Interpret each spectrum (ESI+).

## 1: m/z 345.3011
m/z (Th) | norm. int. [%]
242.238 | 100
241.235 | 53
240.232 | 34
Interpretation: Ion formula probably C19H39N2O3+. The selected precursor is its M+2 isotope peak. Elutes at 7.5 min.

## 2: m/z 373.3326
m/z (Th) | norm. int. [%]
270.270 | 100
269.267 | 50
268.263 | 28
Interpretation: Ion formula probably C21H43N2O3+. The selected precursor is its M+2 isotope peak. Elutes at 8.5 min.

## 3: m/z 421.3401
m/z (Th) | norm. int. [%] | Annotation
363.334 | 100 | C21H44N2NaO+ loss of C2H2O2
318.276 | 88 | C19H37NNaO+
421.339 | 80 | precursor
126.052 | 51 | C4H9NNaO2+
296.295 | 11 | 
307.224 | 5 | C17H32NaO3+
394.320 | 5 | 
284.895 | 5 | 
280.290 | 5 | 
133.872 | 4 | 
Interpretation: [M+Na]+ of C23H46N2O3; probably pendecamaine, CCCCCCCCCCCCCCCC(=O)NCCC[N+](C)(C)CC(=O)[O-] or a near isomer. Estimated probability 0.77. Elutes at 9.2 min.
Candidates for C23H46N2O3 [M+Na]+, with the chance of each: pendecamaine, CCCCCCCCCCCCCCCC(=O)NCCC[N+](C)(C)CC(=O)[O-]: 0.77; something else: 0.23

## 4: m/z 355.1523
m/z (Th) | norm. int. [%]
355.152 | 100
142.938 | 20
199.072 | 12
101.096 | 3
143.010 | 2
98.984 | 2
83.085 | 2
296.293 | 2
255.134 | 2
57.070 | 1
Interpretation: Not annotated. Elutes at 9.5 min.

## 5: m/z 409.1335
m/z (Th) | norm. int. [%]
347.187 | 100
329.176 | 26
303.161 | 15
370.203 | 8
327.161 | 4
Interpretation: Ion formula probably C15H32NaO5P2S+. Elutes at 9.7 min.

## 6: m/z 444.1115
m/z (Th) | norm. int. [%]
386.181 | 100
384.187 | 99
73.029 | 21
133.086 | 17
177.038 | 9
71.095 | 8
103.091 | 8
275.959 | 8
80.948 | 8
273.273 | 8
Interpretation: No confident match or formula. Elutes at 10.7 min.

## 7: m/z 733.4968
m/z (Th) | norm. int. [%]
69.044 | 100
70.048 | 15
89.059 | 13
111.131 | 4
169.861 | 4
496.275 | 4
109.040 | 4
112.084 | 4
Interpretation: Unknown. Elutes at 11.2 min.

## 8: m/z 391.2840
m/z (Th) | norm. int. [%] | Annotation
89.059 | 100 | 
149.023 | 85 | C8H5O3+
133.086 | 59 | 
391.282 | 29 | precursor
71.085 | 21 | C5H11+
85.101 | 21 | C6H13+
107.070 | 19 | C4H11O3+
195.122 | 19 | 
167.033 | 13 | C8H7O4+
151.096 | 11 | C6H15O4+
Interpretation: Likely formula C24H38O4 ([M+H]+, ion C24H39O4+). Estimated probability 0.86. Elutes at 11.3 min.

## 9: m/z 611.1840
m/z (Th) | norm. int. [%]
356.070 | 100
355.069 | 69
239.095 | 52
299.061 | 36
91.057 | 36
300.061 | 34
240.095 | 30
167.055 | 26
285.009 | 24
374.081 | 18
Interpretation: Unknown. Elutes at 13.8 min.

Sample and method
Mass spectrometer: LTQ Orbitrap Elite
Run type: blank
Data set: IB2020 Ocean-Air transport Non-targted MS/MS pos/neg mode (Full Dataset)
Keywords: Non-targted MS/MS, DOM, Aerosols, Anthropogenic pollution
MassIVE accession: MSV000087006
